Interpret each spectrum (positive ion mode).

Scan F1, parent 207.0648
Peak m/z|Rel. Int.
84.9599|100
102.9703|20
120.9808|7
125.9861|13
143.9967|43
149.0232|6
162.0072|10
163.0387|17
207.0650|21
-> Reads as calcium adduct ion (CaC5H15N2O4+). Confidence 0.91. RT = 1223 s

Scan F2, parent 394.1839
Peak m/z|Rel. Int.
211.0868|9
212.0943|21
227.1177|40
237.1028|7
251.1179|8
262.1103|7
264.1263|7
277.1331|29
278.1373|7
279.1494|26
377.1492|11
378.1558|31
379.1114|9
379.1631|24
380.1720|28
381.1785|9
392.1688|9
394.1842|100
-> Best ion formula, uncertain: C23H25N2O4+. The selected precursor is its M+1 isotope peak. Confidence 0.84. RT = 1223 s

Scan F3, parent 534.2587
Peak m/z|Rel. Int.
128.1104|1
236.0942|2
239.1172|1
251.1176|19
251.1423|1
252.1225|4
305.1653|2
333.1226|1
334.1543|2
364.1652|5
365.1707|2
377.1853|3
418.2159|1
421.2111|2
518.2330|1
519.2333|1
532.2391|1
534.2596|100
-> Best ion formula, uncertain: C30H36N3O6+. Confidence 0.63. RT = 1224 s.
Peak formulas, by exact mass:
  236.0942 = C15H12N2O+•
  239.1172 = C15H15N2O+
  251.1176 = C16H15N2O+
  251.1423 = C18H19O+
  305.1653 = C20H21N2O+
  333.1226 = C20H17N2O3+
  334.1543 = C20H20N3O2+
  364.1652 = C21H22N3O3+
  377.1853 = C23H25N2O3+
  421.2111 = C25H29N2O4+
  534.2596 = C30H36N3O6+ precursor

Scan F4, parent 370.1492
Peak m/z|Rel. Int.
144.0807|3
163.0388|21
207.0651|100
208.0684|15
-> Best ion formula, uncertain: C17H24NO8+. Confidence 0.65. RT = 1224 s.
Peak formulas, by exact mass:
  163.0388 = C9H7O3+
  207.0651 = C11H11O4+

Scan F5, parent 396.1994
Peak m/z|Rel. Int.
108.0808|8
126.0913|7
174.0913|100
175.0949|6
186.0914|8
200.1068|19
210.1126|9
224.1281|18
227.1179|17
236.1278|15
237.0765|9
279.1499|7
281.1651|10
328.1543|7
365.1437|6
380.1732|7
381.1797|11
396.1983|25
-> Likely formula C23H26N2O4 ([M+H]+, ion C23H27N2O4+). The selected precursor is its M+1 isotope peak. Confidence 0.76. RT = 1224 s

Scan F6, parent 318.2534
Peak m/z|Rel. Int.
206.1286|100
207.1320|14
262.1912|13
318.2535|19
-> Best ion formula, uncertain: C19H32N3O+. Confidence 0.59. RT = 1225 s.
Peak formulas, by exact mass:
  206.1286 = C11H16N3O+
  262.1912 = C15H24N3O+
  318.2535 = C19H32N3O+ precursor

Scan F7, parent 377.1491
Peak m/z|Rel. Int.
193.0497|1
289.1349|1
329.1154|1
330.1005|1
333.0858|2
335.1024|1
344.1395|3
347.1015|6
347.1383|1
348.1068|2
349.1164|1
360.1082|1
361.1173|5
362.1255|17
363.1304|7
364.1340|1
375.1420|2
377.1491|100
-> Ranked ion formulas (unconfirmed): C20H20F3N2O2+ (76% of fragment height). RT = 1225 s

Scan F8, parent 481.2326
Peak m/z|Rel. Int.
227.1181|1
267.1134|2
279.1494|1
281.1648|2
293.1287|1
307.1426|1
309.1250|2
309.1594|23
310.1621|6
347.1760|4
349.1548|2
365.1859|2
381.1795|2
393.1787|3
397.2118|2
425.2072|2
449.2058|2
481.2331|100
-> Likely formula C27H32N2O6 ([M+H]+, ion C27H33N2O6+). Confidence 0.82. RT = 1225 s.
Peak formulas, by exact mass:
  227.1181 = C14H15N2O+
  267.1134 = C16H15N2O2+
  279.1494 = C18H19N2O+
  281.1648 = C18H21N2O+
  293.1287 = C18H17N2O2+
  307.1426 = C19H19N2O2+
  309.1250 = C18H17N2O3+
  309.1594 = C19H21N2O2+
  347.1760 = C22H23N2O2+
  349.1548 = C21H21N2O3+
  365.1859 = C22H25N2O3+
  381.1795 = C22H25N2O4+
  393.1787 = C23H25N2O4+
  397.2118 = C23H29N2O4+
  425.2072 = C24H29N2O5+
  449.2058 = C26H29N2O5+
  481.2331 = C27H33N2O6+ precursor

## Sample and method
Species: Mitragyna speciosa
Acquired on: Q Exactive Plus
Strain: red vein
Method: positive mode, Q Exactive Plus
Material: leaf
Study: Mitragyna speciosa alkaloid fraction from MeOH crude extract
